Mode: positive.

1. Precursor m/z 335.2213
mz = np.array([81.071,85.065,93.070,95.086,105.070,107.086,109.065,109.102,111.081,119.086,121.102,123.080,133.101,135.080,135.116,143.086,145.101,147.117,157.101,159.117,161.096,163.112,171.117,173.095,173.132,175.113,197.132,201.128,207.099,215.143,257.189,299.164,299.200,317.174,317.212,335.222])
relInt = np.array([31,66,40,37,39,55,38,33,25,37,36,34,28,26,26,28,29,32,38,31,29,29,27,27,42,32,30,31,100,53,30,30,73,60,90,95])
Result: The ion is C20H31O4+. Confidence 1.00. Eluted at 6.9 min.
Chance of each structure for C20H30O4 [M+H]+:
- C=C(C)C1CCC23CCC4(CCC(C(=C)C)CC4(O)O2)OC3(O)C1 7%
- C=C1CCC2(O)C(=C)COC2C=C(C)CCC2OC1CCC2(C)O 4%
- CC(C)=C1CCC2(C)CCC3(OC(CC3C)CC3(C)OC3C1=O)O2 4%
- not listed 85%
Peaks:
- 81.071 C6H9+
- 85.065 C5H9O+
- 93.070 C7H9+
- 95.086 C7H11+
- 105.070 C8H9+
- 107.086 C8H11+
- 109.065 C7H9O+
- 109.102 C8H13+
- 111.081 C7H11O+
- 119.086 C9H11+
- 123.080 C8H11O+
- 133.101 C10H13+
- 135.116 C10H15+
- 143.086 C11H11+
- 145.101 C11H13+
- 147.117 C11H15+
- 157.101 C12H13+
- 159.117 C12H15+
- 161.096 C11H13O+
- 163.112 C11H15O+
- 171.117 C13H15+
- 173.132 C13H17+
- 175.113 C12H15O+
- 201.128 C14H17O+
- 215.143 C15H19O+
- 317.212 C20H29O3+ loss of H2O
- 335.222 precursor

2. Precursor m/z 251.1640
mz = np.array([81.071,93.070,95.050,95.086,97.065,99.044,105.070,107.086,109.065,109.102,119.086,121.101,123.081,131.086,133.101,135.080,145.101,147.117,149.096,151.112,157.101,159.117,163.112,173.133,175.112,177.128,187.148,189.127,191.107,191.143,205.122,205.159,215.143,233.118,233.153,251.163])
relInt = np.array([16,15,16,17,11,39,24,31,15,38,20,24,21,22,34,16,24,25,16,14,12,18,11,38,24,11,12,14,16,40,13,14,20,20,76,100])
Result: C15H23O3+; most likely C15H22O3 as [M+H]+. No structure assigned. Confidence 0.87. Eluted at 6.9 min.
Peaks:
- 81.071 C6H9+
- 93.070 C7H9+
- 95.050 C6H7O+
- 95.086 C7H11+
- 97.065 C6H9O+
- 99.044 C5H7O2+
- 105.070 C8H9+
- 107.086 C8H11+
- 109.065 C7H9O+
- 109.102 C8H13+
- 119.086 C9H11+
- 123.081 C8H11O+
- 131.086 C10H11+
- 133.101 C10H13+
- 135.080 C9H11O+
- 145.101 C11H13+
- 147.117 C11H15+
- 149.096 C10H13O+
- 151.112 C10H15O+
- 157.101 C12H13+ loss of C3H10O3
- 159.117 C12H15+ loss of C3H8O3
- 163.112 C11H15O+ loss of C4H8O2
- 173.133 C13H17+ loss of C2H6O3
- 175.112 C12H15O+ loss of C3H8O2
- 177.128 C12H17O+ loss of C3H6O2
- 187.148 C14H19+ loss of CH2O2 + H2O
- 191.107 C12H15O2+ loss of C3H8O
- 191.143 C13H19O+ loss of C2H4O2
- 205.122 C13H17O2+ loss of C2H6O
- 205.159 C14H21O+ loss of CH2O2
- 233.153 C15H21O2+ loss of H2O
- 251.163 precursor

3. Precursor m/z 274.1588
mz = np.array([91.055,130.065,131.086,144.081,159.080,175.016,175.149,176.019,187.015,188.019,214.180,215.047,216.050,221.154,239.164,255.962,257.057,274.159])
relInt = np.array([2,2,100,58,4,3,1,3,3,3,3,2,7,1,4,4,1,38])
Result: Formula candidates: C20H20N+ (score 0.93, explains 49%). If right, neutral C20H19N, [M+H]+. Assuming C20H20N+: peaks explained: 144.081 C10H10N+, 131.086 C10H11+. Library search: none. Eluted at 6.9 min.

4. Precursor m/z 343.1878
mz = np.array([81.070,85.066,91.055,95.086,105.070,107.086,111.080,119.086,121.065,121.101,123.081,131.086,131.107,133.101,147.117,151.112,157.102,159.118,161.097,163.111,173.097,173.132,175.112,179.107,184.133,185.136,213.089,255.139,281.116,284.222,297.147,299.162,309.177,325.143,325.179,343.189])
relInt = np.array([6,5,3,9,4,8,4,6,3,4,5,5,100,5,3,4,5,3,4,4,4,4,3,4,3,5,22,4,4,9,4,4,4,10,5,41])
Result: Best ion formula, uncertain: C17H23N6O2+. The call may need more than this one scan. Confidence 0.61. Eluted at 6.9 min.
Chance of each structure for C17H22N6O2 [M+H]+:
- NC(N)=NCCCC1NC(=O)C(Cc2c[nH]c3ccccc23)NC1=O 22%
- not listed 78%
Peaks:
- 81.070 C6H9+
- 85.066 C5H9O+
- 95.086 C7H11+
- 107.086 C8H11+
- 119.086 C9H11+
- 123.081 C8H11O+
- 131.086 C10H11+
- 131.107 C7H15O2+
- 133.101 C10H13+
- 157.102 C12H13+
- 173.132 C13H17+
- 213.089 C10H9N6+
- 299.162 C15H19N6O+ loss of C2H4O
- 325.179 C17H21N6O+ loss of H2O
- 343.189 precursor

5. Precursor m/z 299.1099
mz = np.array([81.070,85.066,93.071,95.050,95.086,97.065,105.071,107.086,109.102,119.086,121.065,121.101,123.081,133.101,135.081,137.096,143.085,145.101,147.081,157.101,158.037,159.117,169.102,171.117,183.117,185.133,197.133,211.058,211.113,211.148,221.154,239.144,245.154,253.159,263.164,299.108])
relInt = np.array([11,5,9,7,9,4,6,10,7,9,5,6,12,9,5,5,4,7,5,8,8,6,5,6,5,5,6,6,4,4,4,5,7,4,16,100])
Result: Low-mass fragments fit 171.117 C13H15+, 169.102 C13H13+, 159.117 C12H15+, 157.101 C12H13+, 145.101 C11H13+, 143.085 C11H11+, 137.096 C9H13O+, 135.081 C9H11O+, 133.101 C10H13+, 123.081 C8H11O+, 121.065 C8H9O+, 119.086 C9H11+, 109.102 C8H13+, 107.086 C8H11+, 105.071 C8H9+, 97.065 C6H9O+, 95.086 C7H11+, 95.050 C6H7O+, 93.071 C7H9+, 81.070 C6H9+. No confident formula. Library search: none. Eluted at 6.9 min.

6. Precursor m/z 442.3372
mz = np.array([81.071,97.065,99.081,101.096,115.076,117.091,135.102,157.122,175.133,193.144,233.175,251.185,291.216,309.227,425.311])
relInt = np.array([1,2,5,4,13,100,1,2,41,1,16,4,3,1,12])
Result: [M+NH4]+ of C21H44O8, probably PPG (7), CC(O)COC(C)COC(C)COC(C)COC(C)COC(C)COC(C)CO. Class: Organooxygen compounds. Confidence 0.76. Eluted at 7.0 min.
Chance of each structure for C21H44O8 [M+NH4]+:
- PPG (7), CC(O)COC(C)COC(C)COC(C)COC(C)COC(C)COC(C)CO 76%
- CC(O)COCC(C)OCC(C)OCC(C)OCC(C)OCC(C)OCC(C)O 4%
- not listed 20%
Peaks:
- 99.081 C6H11O+
- 101.096 C6H13O+
- 115.076 C6H11O2+
- 117.091 C6H13O2+
- 175.133 C9H19O3+
- 233.175 C12H25O4+
- 425.311 C21H45O8+ loss of NH3

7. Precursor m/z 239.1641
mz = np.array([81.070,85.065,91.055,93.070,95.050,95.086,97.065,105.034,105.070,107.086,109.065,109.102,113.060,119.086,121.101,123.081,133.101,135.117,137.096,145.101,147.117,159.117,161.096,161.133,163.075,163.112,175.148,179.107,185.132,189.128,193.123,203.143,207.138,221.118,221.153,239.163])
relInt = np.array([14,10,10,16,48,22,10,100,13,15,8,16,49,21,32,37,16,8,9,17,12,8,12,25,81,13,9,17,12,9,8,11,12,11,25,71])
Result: Losses from the precursor: H2O to 221.153, CH4O to 207.138, 2 H2O to 203.143, 3 H2O to 185.132. Low-mass fragments fit 163.112 C11H15O+, 161.133 C12H17+, 147.117 C11H15+, 135.117 C10H15+, 133.101 C10H13+, 123.081 C8H11O+, 119.086 C9H11+, 113.060 C6H9O2+, 109.102 C8H13+, 109.065 C7H9O+, 107.086 C8H11+, 105.070 C8H9+, 97.065 C6H9O+, 95.086 C7H11+, 95.050 C6H7O+, 93.070 C7H9+, 91.055 C7H7+, 85.065 C5H9O+, 81.070 C6H9+. No confident formula. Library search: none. Eluted at 7.0 min.

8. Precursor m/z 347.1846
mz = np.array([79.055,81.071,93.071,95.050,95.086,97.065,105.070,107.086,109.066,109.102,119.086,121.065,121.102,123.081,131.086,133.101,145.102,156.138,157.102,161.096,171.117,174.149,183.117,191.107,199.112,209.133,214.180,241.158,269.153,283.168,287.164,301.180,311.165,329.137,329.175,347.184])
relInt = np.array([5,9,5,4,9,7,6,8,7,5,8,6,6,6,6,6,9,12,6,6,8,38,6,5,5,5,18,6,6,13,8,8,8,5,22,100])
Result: Losses from the precursor: H2O to 329.175, 2 H2O to 311.165, CH2O2 to 301.180, C2H4O2 to 287.164. Low-mass fragments fit 174.149 C9H20NO2+, 171.117 C13H15+, 157.102 C12H13+, 145.102 C11H13+, 133.101 C10H13+, 131.086 C10H11+, 123.081 C8H11O+, 121.065 C8H9O+, 119.086 C9H11+, 109.102 C8H13+, 109.066 C7H9O+, 107.086 C8H11+, 105.070 C8H9+, 97.065 C6H9O+, 95.086 C7H11+, 95.050 C6H7O+, 93.071 C7H9+, 81.071 C6H9+, 79.055 C6H7+. No confident formula. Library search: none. Eluted at 7.0 min.

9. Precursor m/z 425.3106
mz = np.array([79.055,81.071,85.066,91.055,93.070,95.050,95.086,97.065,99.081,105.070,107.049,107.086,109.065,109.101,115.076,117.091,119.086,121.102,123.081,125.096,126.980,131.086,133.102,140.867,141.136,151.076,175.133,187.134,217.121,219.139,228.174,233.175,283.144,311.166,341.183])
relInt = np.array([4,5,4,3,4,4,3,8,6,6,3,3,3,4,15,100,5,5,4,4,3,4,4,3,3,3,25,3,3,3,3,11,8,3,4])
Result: [M+H]+ of C21H44O8; probably PPG (7), CC(O)COC(C)COC(C)COC(C)COC(C)COC(C)COC(C)CO or a near isomer. Confidence 0.80. Eluted at 7.0 min.
Chance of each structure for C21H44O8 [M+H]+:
- PPG (7), CC(O)COC(C)COC(C)COC(C)COC(C)COC(C)COC(C)CO 29%
- CC(O)COCC(C)OCC(C)OCC(C)OCC(C)OCC(C)OCC(C)O 5%
- OCCCOCCCOCCCOCCCOCCCOCCCOCCCO 4%
- not listed 62%
Peaks:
- 81.071 C6H9+
- 97.065 C6H9O+
- 99.081 C6H11O+
- 105.070 C8H9+
- 115.076 C6H11O2+
- 117.091 C6H13O2+
- 119.086 C9H11+
- 175.133 C9H19O3+
- 233.175 C12H25O4+

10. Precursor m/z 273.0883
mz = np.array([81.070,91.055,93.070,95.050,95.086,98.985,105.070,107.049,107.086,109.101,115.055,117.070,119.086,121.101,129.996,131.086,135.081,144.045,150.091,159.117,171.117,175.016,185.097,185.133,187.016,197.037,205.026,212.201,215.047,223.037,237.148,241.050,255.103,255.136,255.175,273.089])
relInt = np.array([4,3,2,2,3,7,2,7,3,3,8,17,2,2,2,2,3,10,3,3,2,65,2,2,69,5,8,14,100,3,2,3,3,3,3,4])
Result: Best ion formula, uncertain: C12H18O5P+. Confidence 0.78. Eluted at 7.2 min.
Peaks:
- 98.985 H4O4P+
- 107.049 C7H7O+
- 115.055 C9H7+
- 117.070 C9H9+
- 175.016 C6H8O4P+ loss of C6H10O
- 187.016 C7H8O4P+ loss of C5H10O
- 197.037 C9H10O3P+ loss of C3H8O2
- 205.026 C7H10O5P+ loss of C5H8
- 215.047 C9H12O4P+ loss of C3H6O
- 273.089 precursor

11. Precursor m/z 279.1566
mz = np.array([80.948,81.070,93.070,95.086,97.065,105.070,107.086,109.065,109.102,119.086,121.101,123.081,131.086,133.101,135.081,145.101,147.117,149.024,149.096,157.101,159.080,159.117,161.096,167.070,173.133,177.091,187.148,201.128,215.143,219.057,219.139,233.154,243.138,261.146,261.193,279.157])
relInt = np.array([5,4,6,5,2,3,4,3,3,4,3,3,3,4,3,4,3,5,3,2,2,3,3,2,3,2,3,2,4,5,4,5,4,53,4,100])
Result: Best ion formula, uncertain: C14H24NaO4+. The call may need more than this one scan. Confidence 0.51. Eluted at 7.2 min.
Peaks:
- 81.070 C6H9+
- 93.070 C7H9+
- 95.086 C7H11+
- 97.065 C6H9O+
- 105.070 C8H9+
- 107.086 C8H11+
- 109.065 C7H9O+
- 109.102 C8H13+
- 119.086 C9H11+
- 123.081 C8H11O+
- 131.086 C10H11+
- 133.101 C10H13+
- 135.081 C9H11O+
- 145.101 C11H13+
- 147.117 C11H15+
- 149.096 C10H13O+
- 159.080 C11H11O+
- 159.117 C12H15+
- 161.096 C11H13O+
- 173.133 C13H17+
- 187.148 C14H19+ loss of H5NaO4
- 219.139 C14H19O2+ loss of H5NaO2
- 261.146 C14H22NaO3+ loss of H2O
- 279.157 precursor

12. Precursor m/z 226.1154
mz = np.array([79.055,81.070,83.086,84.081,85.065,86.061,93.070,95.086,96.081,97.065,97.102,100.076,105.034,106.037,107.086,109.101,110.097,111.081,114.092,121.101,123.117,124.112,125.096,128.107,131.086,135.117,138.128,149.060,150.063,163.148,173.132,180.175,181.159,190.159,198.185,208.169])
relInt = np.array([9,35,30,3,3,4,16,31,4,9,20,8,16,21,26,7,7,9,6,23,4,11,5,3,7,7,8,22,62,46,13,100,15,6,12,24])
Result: Low-mass fragments fit 114.092 C6H12NO+, 100.076 C5H10NO+, 97.065 C6H9O+. No confident formula. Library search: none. Eluted at 7.2 min.

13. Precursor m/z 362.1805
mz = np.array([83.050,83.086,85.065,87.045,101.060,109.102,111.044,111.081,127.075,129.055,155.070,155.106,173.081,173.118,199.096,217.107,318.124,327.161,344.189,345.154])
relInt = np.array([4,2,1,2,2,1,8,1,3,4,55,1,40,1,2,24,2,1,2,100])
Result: Tentatively 1,4,11,14-tetraoxacycloicosane-5,10,15,20-tetrone, O=C1CCCCC(=O)OCCOC(=O)CCCCC(=O)OCCO1 (C16H24O8, [M+NH4]+). Confidence 0.54. Eluted at 7.3 min.
Chance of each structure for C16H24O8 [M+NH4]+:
- 1,4,11,14-tetraoxacycloicosane-5,10,15,20-tetrone, O=C1CCCCC(=O)OCCOC(=O)CCCCC(=O)OCCO1 54%
- 1,6,11,16-tetraoxacycloicosane-2,5,12,15-tetrone, O=C1CCC(=O)OCCCCOC(=O)CCC(=O)OCCCCO1 3%
- not listed 43%
Peaks:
- 83.050 C5H7O+
- 111.044 C6H7O2+
- 155.070 C8H11O3+
- 173.081 C8H13O4+
- 217.107 C10H17O5+
- 345.154 C16H25O8+ loss of NH3

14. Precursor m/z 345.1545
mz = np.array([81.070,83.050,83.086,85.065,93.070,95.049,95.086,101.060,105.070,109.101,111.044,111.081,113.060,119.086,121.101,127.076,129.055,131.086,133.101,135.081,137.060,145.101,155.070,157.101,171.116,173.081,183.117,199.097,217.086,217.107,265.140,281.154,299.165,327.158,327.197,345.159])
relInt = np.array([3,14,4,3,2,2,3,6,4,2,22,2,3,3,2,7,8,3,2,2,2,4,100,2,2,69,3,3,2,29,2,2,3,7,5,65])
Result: Possibly a dimer of the ion at 173.081. Formula candidates: C16H25O8+ (score 0.80, explains 81%). If right, neutral C16H24O8, [M+H]+. Assuming C16H25O8+: fragment formulas: 217.107 C10H17O5+, 173.081 C8H13O4+, 155.070 C8H11O3+, 129.055 C6H9O3+, 127.076 C7H11O2+, 111.044 C6H7O2+, 101.060 C5H9O2+, 83.086 C6H11+, 83.050 C5H7O+. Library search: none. Eluted at 7.3 min.

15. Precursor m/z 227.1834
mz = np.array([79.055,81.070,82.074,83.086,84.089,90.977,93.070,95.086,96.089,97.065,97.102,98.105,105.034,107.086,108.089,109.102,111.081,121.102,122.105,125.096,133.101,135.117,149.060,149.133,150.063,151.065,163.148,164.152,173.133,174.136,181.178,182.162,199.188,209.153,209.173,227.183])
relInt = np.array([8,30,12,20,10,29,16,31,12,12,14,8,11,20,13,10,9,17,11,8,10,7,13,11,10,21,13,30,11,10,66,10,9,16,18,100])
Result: The ion is C13H24NO2+. The selected precursor is its M+1 isotope peak. Eluted at 7.4 min.

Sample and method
Source given for the study: environmental samples
Mass spectrometer: Q Exactive
Study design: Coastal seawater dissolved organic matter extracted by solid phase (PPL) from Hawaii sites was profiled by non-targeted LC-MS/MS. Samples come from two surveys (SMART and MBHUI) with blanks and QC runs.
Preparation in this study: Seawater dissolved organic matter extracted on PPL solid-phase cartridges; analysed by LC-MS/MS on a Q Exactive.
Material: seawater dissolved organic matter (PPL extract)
Extract: PPL solid phase extraction
Setting: coastal survey (MBHUI)
Study: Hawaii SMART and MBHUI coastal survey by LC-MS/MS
Keywords: DOM, Hawaii, Non-targeted LC-MS/MS
